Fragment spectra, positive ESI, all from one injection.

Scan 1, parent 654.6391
654.6360   100% <C41H84NO4+ (precursor)> / 637.6260   3% / 637.6008   1% / 637.3093   3% / 636.6268   42% <C41H82NO3+ (H2O lost)> / 618.6451   1% / 618.6145   1% / 535.5459   20% <C36H71O2+> / 534.5735   1% / 509.5994   1% / 508.5913   1% / 508.5700   2% / 423.4137   1% / 409.4193   2% / 409.3931   2% / 395.3809   10% / 381.3826   5% / 381.3582   2% / 370.3640   3% / 367.3549   14% <C24H47O2+> / 353.3454   3% / 353.3294   1% / 352.3591   1% / 284.3027   1% / 284.2889   1% / 266.2851   1% / 97.0972   1%
What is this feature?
Probably Cer 41:0;O3, C41H83NO4, as [M+H]+. It comes off at 596 s.

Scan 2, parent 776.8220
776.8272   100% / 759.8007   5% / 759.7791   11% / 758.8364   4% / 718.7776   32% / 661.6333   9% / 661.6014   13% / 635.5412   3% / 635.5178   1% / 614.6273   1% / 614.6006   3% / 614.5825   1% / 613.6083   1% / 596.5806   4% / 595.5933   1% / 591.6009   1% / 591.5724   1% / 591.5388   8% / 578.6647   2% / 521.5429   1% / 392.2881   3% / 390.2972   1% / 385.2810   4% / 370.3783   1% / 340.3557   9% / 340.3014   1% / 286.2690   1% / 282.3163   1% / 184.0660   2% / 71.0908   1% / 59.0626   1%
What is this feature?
Tentative composition C52H106NO2+. It comes off at 652 s.

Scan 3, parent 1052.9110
1052.9056   50% <C63H122NO10+ (precursor)> / 1046.8685   1% / 1034.8997   100% <C63H120NO9+ (H2O lost)> / 654.6400   2% / 652.6251   4% / 634.6150   12% <C41H80NO3+> / 632.6396   1% / 620.5934   2% / 618.6242   1% / 616.6063   10% <C41H78NO2+> / 604.6068   2% / 602.5861   1% / 401.2925   2% / 264.2671   3%
What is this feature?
Likely formula C63H121NO10 ([M+H]+, ion C63H122NO10+). It comes off at 590 s.
Chance of each structure for C63H121NO10 [M+H]+: 18% CCCCCCCCCCCCC=CC(O)C(COC1OC(CO)C(O)C(O)C1OC(=O)CCCCCCCCCCCCCCC)NC(=O)C(O)CCCCCCCCCCCCCCCCCCCCCC | 8% CCCCCCCCCCCCCC=CC(O)C(COC1OC(CO)C(O)C(O)C1OC(=O)CCCCCCCCCCCCCCC)NC(=O)C(O)CCCCCCCCCCCCCCCCCCCCC (in silico) | 74% not listed

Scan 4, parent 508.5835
508.5798   100% <C35H74N+ (precursor)> / 506.9625   6% / 284.3310   4% <C19H42N+> / 256.2999   3% <C17H38N+>
Annotation?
Tentative composition C35H74N+. It comes off at 596 s.
Chance of each structure for C35H73N [M+H]+: 33% N-hexadecyl-N-methyloctadecan-1-amine, CCCCCCCCCCCCCCCCCCN(C)CCCCCCCCCCCCCCCC | 67% not listed

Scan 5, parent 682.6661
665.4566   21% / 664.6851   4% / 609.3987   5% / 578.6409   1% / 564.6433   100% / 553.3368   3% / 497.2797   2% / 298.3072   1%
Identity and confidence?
Candidate ion formulas, none certain: C43H88NO4+, score 0.39. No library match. It comes off at 648 s.

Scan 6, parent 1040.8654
1023.8715   5% / 1022.8867   34% / 1005.7711   8% / 987.7777   9% / 878.8563   65% / 878.8129   8% <C62H104NO+> / 860.8322   25% / 812.6864   4% / 784.6599   10% <C53H86NO3+> / 783.6476   6% <C50H87O6+> / 778.6757   3% / 767.6530   4% <C50H87O5+> / 758.6486   3% / 703.5483   4% / 640.6215   100% <C40H82NO4+> / 622.6086   51% <C40H80NO3+> / 612.6006   12% / 612.5693   4% <C41H74NO2+> / 604.5929   9% / 603.6121   2% / 594.5743   5% / 579.5472   2% / 579.5261   6% / 577.5186   9% <C37H69O4+> / 509.5859   2% / 508.6093   2% / 508.5725   7% / 429.3218   5% <C24H45O6+> / 422.4015   3% / 401.2909   3% / 383.2776   2% / 341.3037   7% <C21H41O3+> / 339.2858   7% / 313.2730   9% <C19H37O3+> / 311.2580   3% / 284.2975   3%
Annotation?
Tentative composition C68H114NO6+. It comes off at 597 s.

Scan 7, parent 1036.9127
1036.9086   83% <C63H122NO9+ (precursor)> / 1019.6931   1% / 1019.0117   2% / 1018.8942   100% <C63H120NO8+ (H2O lost)> / 978.9176   2% / 978.8960   4% / 977.6937   4% / 976.7130   2% / 723.6641   1% / 636.6356   5% / 636.6078   2% / 632.6211   2% / 618.6559   1% / 618.6159   17% <C41H80NO2+> / 604.5879   1% / 600.6060   7% <C41H78NO+> / 586.5214   1% / 572.5894   1% / 509.5760   2% / 508.5888   4% / 401.2890   4% / 383.2643   2% / 264.2656   8%
Which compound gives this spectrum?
Probably HexCer 57:2;O3, C63H121NO9, as [M+H]+. It comes off at 602 s.

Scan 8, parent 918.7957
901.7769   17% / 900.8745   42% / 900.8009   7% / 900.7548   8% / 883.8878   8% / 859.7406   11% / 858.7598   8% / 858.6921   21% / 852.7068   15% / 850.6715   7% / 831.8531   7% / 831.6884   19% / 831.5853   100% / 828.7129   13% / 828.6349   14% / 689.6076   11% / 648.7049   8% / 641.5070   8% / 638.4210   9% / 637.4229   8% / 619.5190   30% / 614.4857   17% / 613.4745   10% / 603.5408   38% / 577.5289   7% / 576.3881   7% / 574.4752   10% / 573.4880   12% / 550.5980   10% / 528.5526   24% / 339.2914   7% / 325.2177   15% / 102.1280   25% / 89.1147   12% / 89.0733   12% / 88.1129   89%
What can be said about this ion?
Low-mass fragments fit 102.1280 C6H16N+, 88.1129 C5H14N+. No formula scored well. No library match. It comes off at 612 s.

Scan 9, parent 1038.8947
1038.8888   44% <C62H120NO10+ (precursor)> / 1020.8784   100% <C62H118NO9+ (H2O lost)> / 638.6143   1% / 630.6135   2% / 620.5959   13% <C40H78NO3+> / 604.6003   2% / 602.5831   13% <C40H76NO2+> / 592.5673   1% / 590.5840   2% / 574.5527   1% / 264.2680   4% <C18H34N+>
Which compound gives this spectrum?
Likely formula C62H119NO10 ([M+H]+, ion C62H120NO10+). It comes off at 587 s.
Chance of each structure for C62H119NO10 [M+H]+: 30% CCCCCCCCCCCCCC=CC(O)C(COC1OC(CO)C(O)C(O)C1OC(=O)CCCCCCCCCCCCCCC)NC(=O)C(O)CCCCCCCCCCCCCCCCCCCC | 6% CCCCCCCCCCCC=CC(O)C(COC1OC(CO)C(O)C(O)C1OC(=O)CCCCCCCCCCCCCCC)NC(=O)C(O)CCCCCCCCCCCCCCCCCCCCCC | 64% not listed

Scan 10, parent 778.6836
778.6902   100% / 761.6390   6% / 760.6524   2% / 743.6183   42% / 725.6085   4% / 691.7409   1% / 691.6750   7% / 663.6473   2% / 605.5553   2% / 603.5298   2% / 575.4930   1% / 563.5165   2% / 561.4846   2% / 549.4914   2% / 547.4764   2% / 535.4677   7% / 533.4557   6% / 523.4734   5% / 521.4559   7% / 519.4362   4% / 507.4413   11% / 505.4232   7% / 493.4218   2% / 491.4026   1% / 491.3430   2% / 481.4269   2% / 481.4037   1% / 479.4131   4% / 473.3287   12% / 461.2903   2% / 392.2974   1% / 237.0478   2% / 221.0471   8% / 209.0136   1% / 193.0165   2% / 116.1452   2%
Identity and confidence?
The ion is C48H92NO6+. It comes off at 584 s.

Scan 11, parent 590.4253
590.4258   100% <C31H60NO9+ (precursor)> / 588.7723   3% / 573.3983   22% <C31H57O9+ (NH3 lost)> / 447.2604   3% <C22H39O9+> / 340.3911   9% / 335.2567   2% / 326.3807   2% <C22H48N+> / 312.3570   4% / 291.2390   4% / 284.3316   10% <C19H42N+> / 256.2956   1% / 247.2046   2% <C17H27O+> / 221.1407   1% / 177.1116   1% / 133.0871   3%
What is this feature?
Tentative composition C31H60NO9+. The call may need more than this one scan. It comes off at 707 s.

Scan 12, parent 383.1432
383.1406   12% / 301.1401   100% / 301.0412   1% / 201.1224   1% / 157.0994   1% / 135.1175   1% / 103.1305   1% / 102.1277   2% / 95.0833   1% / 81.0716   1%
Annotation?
Candidate ion formulas, none certain: C17H23N2O8+, score 0.14. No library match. It comes off at 699 s.

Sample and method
Organism: Mus musculus
Sample metadata: strain: C57BL/6; time: 24 weeks of age; material: dorsal root ganglia; treatment: control diet
Title: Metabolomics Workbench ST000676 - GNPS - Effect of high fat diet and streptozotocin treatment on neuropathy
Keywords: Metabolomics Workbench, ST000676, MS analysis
